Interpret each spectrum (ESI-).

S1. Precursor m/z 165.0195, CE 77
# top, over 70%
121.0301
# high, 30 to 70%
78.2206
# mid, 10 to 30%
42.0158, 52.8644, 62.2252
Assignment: The ion is C8H5O4-. A better scan would help confirm this. Much of the strong signal is not assigned to this ion. tR 17.5 min.

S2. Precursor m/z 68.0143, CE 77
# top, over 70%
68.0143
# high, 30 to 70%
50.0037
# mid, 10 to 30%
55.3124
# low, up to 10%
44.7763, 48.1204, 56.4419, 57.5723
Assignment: C3H2NO-; most likely C3H3NO as [M-H]-. No structure assigned. A better scan would help confirm this. tR 17.6 min.
Annotated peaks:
m/z 50.0037 C3N- (H2O lost)
m/z 68.0143 C3H2NO- precursor

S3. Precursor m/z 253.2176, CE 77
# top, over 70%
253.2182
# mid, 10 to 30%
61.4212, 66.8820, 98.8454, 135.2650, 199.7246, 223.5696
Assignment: Best ion formula, uncertain: C16H29O2-. A better scan would help confirm this. tR 17.5 min.

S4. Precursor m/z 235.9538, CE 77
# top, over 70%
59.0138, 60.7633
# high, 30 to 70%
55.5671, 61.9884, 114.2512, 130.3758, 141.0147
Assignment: Reads as inorganic or metal-containing ion. A better scan would help confirm this. tR 17.5 min.

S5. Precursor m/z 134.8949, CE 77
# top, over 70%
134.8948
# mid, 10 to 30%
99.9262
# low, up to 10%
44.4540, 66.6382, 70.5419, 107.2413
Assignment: Reads as inorganic or metal-containing ion. A better scan would help confirm this. tR 17.5 min.

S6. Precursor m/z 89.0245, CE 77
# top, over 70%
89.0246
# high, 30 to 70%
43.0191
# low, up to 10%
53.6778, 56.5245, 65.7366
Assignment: The ion is C3H5O3-. A better scan would help confirm this. tR 17.5 min.
Annotated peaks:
m/z 43.0191 C2H3O- (CH2O2 lost)
m/z 89.0246 C3H5O3- precursor

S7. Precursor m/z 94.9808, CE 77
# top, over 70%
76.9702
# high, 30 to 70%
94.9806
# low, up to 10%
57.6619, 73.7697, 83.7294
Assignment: The ion is CH3O3S-. A better scan would help confirm this. tR 17.6 min.
Annotated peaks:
m/z 76.9702 CHO2S- (H2O lost)
m/z 94.9806 CH3O3S- precursor
Possible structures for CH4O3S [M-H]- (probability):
C=S(=O)(O)O: 0.07
Methanesulfonic acid, CS(=O)(=O)O: 0.04
something else: 0.89

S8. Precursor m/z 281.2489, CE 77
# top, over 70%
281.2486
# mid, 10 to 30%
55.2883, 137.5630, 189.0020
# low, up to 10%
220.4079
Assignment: The ion is C18H33O2-. A better scan would help confirm this. tR 17.6 min.

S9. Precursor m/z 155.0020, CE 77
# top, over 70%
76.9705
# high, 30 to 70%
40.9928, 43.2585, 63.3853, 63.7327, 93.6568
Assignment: Best ion formula, uncertain: C3H7O5S-. A better scan would help confirm this. tR 17.5 min.

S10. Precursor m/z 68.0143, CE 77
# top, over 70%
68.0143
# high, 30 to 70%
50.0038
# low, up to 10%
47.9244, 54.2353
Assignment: C3H2NO-; most likely C3H3NO as [M-H]-. No structure assigned. tR 17.5 min.
Annotated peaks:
m/z 50.0038 C3N- (H2O lost)
m/z 68.0143 C3H2NO- precursor

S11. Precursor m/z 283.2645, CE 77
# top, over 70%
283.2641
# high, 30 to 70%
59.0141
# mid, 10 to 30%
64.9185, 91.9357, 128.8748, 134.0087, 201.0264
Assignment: C18H35O2-; most likely C18H36O2 as [M-H]-. No structure assigned. tR 17.5 min.

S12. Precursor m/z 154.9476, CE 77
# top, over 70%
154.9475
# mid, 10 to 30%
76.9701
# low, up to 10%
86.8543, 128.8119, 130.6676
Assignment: The ion is C2H3O4S2-. A better scan would help confirm this. The spectrum may be mixed. tR 17.5 min.

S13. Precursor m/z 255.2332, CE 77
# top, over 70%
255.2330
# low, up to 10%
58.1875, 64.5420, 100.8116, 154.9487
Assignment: The ion is C16H31O2-. A better scan would help confirm this. tR 17.5 min.

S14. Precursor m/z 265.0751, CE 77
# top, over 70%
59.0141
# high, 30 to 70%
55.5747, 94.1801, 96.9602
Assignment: C10H17O6S-; most likely C10H18O6S as [M-H]-. No structure assigned. A better scan would help confirm this. tR 17.5 min.
Annotated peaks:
m/z 59.0141 C2H3O2-
m/z 96.9602 HO4S- (C10H16O2 lost)

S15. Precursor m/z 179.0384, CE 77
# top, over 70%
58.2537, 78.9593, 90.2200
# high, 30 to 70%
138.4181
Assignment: Reads as inorganic or metal-containing ion. A better scan would help confirm this. tR 17.5 min.

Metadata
Species: Escherichia coli
MS platform: Thermo Orbitrap Exploris 240
Strain: clinical isolate
Time: 2 h
Material: bacterial cell pellet
Dose: 4x MIC
Title: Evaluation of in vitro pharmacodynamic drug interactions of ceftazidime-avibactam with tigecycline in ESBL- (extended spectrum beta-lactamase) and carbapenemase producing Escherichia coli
